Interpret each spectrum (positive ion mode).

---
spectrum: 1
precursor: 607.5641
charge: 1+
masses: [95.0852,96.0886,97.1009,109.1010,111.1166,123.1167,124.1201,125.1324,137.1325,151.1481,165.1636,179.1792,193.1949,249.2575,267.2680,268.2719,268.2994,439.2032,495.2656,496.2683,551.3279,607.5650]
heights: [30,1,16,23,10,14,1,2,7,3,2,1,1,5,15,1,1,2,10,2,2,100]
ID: Composition C39H75O4+; not identified further. Class: Glycerolipids. Eluted at 1506 s.
Assigned peaks: 95.0852 = C7H11+; 97.1009 = C7H13+; 109.1010 = C8H13+; 111.1166 = C8H15+; 123.1167 = C9H15+; 125.1324 = C9H17+; 137.1325 = C10H17+; 151.1481 = C11H19+; 165.1636 = C12H21+; 249.2575 = C18H33+; 267.2680 = C18H35O+; 607.5650 = C39H75O4+ (precursor)

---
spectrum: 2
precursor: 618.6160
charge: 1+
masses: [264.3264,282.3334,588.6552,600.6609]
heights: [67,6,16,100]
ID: Reads as inorganic or metal-containing ion. This scan alone may not settle the call. Eluted at 1496 s.

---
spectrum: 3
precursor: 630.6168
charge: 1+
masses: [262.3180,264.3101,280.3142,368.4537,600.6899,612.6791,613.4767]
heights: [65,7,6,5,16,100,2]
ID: Composition C42H80NO2+; not identified further. This scan alone may not settle the call. Much of the strong signal is not assigned to this ion. Eluted at 1477 s.

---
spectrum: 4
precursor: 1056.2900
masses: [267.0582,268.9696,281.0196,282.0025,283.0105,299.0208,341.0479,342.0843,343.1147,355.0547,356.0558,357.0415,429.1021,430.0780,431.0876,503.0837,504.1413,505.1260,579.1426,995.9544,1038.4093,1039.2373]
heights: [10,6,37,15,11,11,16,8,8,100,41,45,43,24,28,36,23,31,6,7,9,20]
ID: Reads as siloxane background ion. This scan alone may not settle the call. Eluted at 1509 s.

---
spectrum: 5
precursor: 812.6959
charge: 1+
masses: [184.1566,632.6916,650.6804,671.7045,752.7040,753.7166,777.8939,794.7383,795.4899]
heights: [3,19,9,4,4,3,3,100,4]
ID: Best ion formula, uncertain: C48H94NO8+. This scan alone may not settle the call. Much of the strong signal is not assigned to this ion. Eluted at 1474 s.

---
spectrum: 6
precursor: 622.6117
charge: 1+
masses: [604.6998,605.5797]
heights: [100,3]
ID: Best ion formula, uncertain: C40H80NO3+. Much of the strong signal is not assigned to this ion. Eluted at 1472 s.

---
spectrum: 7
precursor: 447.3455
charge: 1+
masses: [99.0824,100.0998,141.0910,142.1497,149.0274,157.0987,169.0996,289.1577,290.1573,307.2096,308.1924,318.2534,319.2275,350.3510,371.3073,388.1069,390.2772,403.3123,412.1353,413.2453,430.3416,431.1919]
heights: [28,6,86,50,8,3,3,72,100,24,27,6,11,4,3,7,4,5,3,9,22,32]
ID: Best ion formula, uncertain: C28H47O4+. Much of the strong signal is not assigned to this ion. Eluted at 1502 s.

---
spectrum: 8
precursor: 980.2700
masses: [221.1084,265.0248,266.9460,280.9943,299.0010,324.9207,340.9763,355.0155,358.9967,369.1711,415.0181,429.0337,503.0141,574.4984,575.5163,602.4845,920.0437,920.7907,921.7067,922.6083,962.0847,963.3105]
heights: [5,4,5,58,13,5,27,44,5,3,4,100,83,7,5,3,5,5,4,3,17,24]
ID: Reads as siloxane background ion. This scan alone may not settle the call. Eluted at 1486 s.

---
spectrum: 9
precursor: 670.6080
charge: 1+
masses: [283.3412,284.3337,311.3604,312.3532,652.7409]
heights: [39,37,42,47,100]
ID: Best ion formula, uncertain: C42H81NNaO3+. Another ion of the same compound would help confirm this. Eluted at 1481 s.

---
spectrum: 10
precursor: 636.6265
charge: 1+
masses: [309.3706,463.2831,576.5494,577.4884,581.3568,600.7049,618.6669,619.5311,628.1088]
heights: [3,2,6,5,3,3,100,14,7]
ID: Composition C41H82NO3+; not identified further. This scan alone may not settle the call. Much of the strong signal is not assigned to this ion. Eluted at 1497 s.

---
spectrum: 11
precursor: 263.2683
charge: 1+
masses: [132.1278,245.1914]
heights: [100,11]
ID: Best ion formula, uncertain: C14H35N2O2+. This scan alone may not settle the call. Much of the strong signal is not assigned to this ion. Eluted at 1519 s.

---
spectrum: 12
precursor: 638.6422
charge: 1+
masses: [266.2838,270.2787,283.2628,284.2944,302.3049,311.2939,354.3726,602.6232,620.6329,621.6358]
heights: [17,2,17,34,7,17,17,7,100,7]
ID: Probably Cer 41:0;O2, C41H83NO3, as [M+H]+. Eluted at 1514 s.
Assigned peaks: 266.2838 = C18H36N+; 283.2628 = C18H35O2+; 284.2944 = C18H38NO+; 302.3049 = C18H40NO2+; 311.2939 = C20H39O2+; 354.3726 = C23H48NO+; 602.6232 = C41H80NO+; 620.6329 = C41H82NO2+

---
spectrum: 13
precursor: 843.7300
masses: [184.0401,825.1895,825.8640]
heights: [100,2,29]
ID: Best ion formula, uncertain: C49H100N2O6P+. This scan alone may not settle the call. Eluted at 1505 s.

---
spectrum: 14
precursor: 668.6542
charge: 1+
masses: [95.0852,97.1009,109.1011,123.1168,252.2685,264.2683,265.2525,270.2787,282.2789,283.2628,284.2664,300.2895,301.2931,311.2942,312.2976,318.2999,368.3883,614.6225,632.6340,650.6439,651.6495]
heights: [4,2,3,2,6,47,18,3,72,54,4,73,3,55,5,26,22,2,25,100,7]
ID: Probably Cer 42:0;O3, C42H85NO4, as [M+H]+. Eluted at 1492 s.
Assigned peaks: 95.0852 = C7H11+; 252.2685 = C17H34N+; 264.2683 = C18H34N+; 265.2525 = C18H33O+; 282.2789 = C18H36NO+; 283.2628 = C18H35O2+; 300.2895 = C18H38NO2+; 311.2942 = C20H39O2+; 318.2999 = C18H40NO3+; 368.3883 = C24H50NO+; 632.6340 = C42H82NO2+; 650.6439 = C42H84NO3+

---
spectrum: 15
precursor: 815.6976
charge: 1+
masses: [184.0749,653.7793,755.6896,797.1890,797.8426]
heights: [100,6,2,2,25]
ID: Ion C47H96N2O6P+, likely [M+H]+ of C47H95N2O6P; structure open. Class: Sphingolipids. Eluted at 1484 s.
Assigned peaks: 184.0749 = C12H10NO+

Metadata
Sample origin: Homo sapiens
MS platform: LTQ Velos ETD
Sample: material: blood plasma; clinical group: reference population, no known metabolic disease; method: LC-MS/MS lipidomics positive mode
Data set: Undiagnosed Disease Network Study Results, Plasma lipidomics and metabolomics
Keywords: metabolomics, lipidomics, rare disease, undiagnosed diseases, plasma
